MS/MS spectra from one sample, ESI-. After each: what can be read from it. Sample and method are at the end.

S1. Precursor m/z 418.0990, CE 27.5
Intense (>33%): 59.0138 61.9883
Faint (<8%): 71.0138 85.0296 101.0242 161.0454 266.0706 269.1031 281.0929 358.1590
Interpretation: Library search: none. No confident formula. Fragments with one fitting formula: 71.0138 C3H3O2-, 59.0138 C2H3O2-.

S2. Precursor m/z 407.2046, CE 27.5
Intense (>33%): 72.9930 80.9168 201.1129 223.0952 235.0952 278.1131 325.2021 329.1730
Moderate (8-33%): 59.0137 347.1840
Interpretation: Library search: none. No confident formula. Losses from the precursor: C2H4O2 to 347.1840. Fragments with one fitting formula: 72.9930 C2HO3-, 59.0137 C2H3O2-.

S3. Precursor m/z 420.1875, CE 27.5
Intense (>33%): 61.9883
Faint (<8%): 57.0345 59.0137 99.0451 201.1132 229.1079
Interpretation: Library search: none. No confident formula. Fragments with one fitting formula: 59.0137 C2H3O2-, 57.0345 C3H5O-.

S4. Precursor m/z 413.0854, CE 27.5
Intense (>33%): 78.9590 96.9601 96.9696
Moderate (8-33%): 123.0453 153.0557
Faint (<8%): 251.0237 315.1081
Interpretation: Likely formula C14H23O12P ([M-H]-, ion C14H22O12P-). Estimated probability 0.78.

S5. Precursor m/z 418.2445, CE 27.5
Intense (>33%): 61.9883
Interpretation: Ion formula probably C20H36NO8-. Estimated probability 0.82.

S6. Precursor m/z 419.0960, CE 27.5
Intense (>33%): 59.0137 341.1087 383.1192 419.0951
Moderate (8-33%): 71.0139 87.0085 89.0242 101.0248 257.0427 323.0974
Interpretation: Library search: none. No confident formula. Fragments with one fitting formula: 101.0248 C4H5O3-, 89.0242 C3H5O3-, 71.0139 C3H3O2-, 59.0137 C2H3O2-.

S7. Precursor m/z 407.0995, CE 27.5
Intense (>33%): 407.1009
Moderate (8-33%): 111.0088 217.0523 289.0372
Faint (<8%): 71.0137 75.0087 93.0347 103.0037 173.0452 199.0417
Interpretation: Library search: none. Candidate ion formulas, none certain: C20H15N4O6-, score 0.42. Fragments with one fitting formula: 111.0088 C5H3O3-, 103.0037 C3H3O4-, 93.0347 C6H5O-, 75.0087 C2H3O3-, 71.0137 C3H3O2-.

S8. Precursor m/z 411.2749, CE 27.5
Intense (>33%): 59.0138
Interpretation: Likely formula C23H40O6 ([M-H]-, ion C23H39O6-). Estimated probability 0.83.

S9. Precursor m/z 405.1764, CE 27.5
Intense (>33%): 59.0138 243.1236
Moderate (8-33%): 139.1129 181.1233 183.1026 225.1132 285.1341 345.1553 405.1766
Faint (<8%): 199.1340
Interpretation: Ion formula C18H29O10-; adduct and structure open.

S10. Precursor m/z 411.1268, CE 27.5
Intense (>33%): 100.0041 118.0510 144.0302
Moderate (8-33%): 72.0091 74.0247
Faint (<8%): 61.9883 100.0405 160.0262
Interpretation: Likely N6-Threonylcarbamoyladenosine, CC(O)C(NC(=O)Nc1ncnc2c1ncn2C1OC(CO)C(O)C1O)C(=O)O (C15H20N6O8, [M-H]-). Likely class: Purine nucleosides. Estimated probability 0.86.
Chance of each structure for C15H20N6O8 [M-H]-: N6-Threonylcarbamoyladenosine, CC(O)C(NC(=O)Nc1ncnc2c1ncn2C1OC(CO)C(O)C1O)C(=O)O 0.86 | none of these 0.14

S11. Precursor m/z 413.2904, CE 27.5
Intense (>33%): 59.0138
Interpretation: Likely formula C23H42O6 ([M-H]-, ion C23H41O6-). Estimated probability 0.89.

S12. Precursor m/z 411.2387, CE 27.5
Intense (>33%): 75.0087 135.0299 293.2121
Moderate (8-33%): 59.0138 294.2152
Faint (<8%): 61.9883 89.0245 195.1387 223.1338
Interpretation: Likely formula C22H36O7 ([M-H]-, ion C22H35O7-).

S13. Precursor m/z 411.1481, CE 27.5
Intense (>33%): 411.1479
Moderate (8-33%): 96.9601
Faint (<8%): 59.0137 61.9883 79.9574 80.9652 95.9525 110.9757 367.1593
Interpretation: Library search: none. Candidate ion formulas, none certain: C20H27O7S-, score 0.37. Fragments with one fitting formula: 59.0137 C2H3O2-.

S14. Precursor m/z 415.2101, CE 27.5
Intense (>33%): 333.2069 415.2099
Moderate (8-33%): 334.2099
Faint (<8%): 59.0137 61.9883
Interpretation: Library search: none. No confident formula. Fragments with one fitting formula: 59.0137 C2H3O2-.

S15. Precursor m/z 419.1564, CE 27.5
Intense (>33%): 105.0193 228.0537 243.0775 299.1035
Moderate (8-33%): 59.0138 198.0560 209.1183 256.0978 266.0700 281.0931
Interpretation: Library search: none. No confident formula. Fragments with one fitting formula: 105.0193 C3H5O4-, 59.0138 C2H3O2-.

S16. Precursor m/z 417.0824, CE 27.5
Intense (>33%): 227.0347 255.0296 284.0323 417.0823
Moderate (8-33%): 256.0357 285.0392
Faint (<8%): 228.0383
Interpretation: Ion formula C20H17O10-; adduct and structure open.

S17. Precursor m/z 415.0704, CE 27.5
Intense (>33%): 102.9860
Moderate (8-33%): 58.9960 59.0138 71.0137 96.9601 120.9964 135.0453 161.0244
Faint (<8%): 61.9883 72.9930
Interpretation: Ion formula probably C17H19O10S-. Estimated probability 0.59.

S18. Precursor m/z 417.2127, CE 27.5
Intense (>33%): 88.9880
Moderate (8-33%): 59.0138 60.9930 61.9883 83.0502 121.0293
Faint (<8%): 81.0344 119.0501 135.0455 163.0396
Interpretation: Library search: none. Candidate ion formulas, none certain: C20H33O9-, score 0.90. Fragments with one fitting formula: 83.0502 C5H7O-, 59.0138 C2H3O2-.

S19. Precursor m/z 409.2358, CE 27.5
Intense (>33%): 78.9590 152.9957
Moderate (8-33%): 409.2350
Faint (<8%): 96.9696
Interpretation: Likely the lipid LPA 16:0 (C19H39O7P, [M-H]-). Estimated probability 0.84.

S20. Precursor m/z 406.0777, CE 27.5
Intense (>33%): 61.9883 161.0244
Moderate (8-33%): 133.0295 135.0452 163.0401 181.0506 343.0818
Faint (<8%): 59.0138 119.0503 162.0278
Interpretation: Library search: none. No confident formula. Fragments with one fitting formula: 119.0503 C8H7O-.

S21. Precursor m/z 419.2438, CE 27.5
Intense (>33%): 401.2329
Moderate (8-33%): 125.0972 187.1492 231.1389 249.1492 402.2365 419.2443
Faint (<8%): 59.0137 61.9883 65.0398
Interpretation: Likely formula C24H36O6 ([M-H]-, ion C24H35O6-).

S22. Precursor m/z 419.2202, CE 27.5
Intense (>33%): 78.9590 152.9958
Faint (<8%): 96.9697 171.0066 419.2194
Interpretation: Tentatively the lipid LPA 17:2 (C20H37O7P, [M-H]-). Estimated probability 0.51.

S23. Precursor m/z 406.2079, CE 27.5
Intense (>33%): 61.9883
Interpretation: Ion formula probably C18H32NO9-. Estimated probability 0.81.

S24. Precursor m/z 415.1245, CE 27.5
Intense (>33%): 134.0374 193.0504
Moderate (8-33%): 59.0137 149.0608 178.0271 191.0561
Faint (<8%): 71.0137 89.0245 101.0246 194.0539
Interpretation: [M+CH3COO]- of C16H20O9; a weak lead is COc1cc(C=CC(=O)O)ccc1OC1OC(CO)C(O)C(O)C1O or something close to it. Estimated probability 0.51.
Chance of each structure for C16H20O9 [M+CH3COO]-: COc1cc(C=CC(=O)O)ccc1OC1OC(CO)C(O)C(O)C1O 0.13 | COc1ccc(C=CC(=O)O)cc1OC1OC(CO)C(O)C(O)C1O 0.03 | none of these 0.84

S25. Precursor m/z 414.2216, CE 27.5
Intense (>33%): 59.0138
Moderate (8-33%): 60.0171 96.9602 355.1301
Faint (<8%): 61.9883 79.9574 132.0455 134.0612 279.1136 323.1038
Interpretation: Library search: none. No confident formula. Fragments with one fitting formula: 134.0612 C8H8NO-, 59.0138 C2H3O2-.

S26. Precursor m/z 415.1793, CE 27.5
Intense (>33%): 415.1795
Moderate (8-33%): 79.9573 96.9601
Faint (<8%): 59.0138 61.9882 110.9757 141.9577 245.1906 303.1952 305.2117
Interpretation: Ion formula probably C20H31O7S-. Estimated probability 0.78.

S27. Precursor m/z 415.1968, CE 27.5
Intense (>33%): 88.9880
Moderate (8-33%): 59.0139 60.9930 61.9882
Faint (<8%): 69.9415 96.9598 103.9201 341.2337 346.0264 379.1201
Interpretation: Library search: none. Candidate ion formulas, none certain: C20H31O9-, score 0.54. Fragments with one fitting formula: 59.0139 C2H3O2-.

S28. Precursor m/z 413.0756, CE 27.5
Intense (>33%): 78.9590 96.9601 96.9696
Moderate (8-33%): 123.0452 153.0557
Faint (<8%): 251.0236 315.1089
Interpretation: Likely inorganic or metal-containing ion. Estimated probability 0.80.

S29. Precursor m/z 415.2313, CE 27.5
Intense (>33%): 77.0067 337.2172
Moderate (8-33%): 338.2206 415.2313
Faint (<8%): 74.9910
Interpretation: Ion formula C25H35O3S-; adduct and structure open.

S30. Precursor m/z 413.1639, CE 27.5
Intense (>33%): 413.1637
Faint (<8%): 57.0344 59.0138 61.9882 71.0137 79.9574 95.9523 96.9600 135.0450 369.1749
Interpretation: Ion formula probably C20H29O7S-. Estimated probability 0.78.

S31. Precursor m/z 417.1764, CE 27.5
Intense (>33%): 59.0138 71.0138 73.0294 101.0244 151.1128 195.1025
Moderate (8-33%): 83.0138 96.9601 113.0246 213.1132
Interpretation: Likely formula C19H30O10 ([M-H]-, ion C19H29O10-). Estimated probability 0.87.

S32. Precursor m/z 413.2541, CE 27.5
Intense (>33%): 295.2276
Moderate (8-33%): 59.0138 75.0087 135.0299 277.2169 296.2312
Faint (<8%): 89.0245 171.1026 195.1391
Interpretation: Likely formula C22H38O7 ([M-H]-, ion C22H37O7-).

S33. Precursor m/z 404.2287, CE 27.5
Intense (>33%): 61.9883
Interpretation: Ion formula probably C19H34NO8-. Estimated probability 0.83.

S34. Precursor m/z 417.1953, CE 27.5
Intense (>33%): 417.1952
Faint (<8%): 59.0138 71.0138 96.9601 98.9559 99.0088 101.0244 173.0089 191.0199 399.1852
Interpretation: Ion formula probably C20H33O7S-. Estimated probability 0.51.

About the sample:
Study organism: Canna indica
Acquired on: Q Exactive
Study: Reference metabolome of Canna indica, several tissues, redundant spectra removed
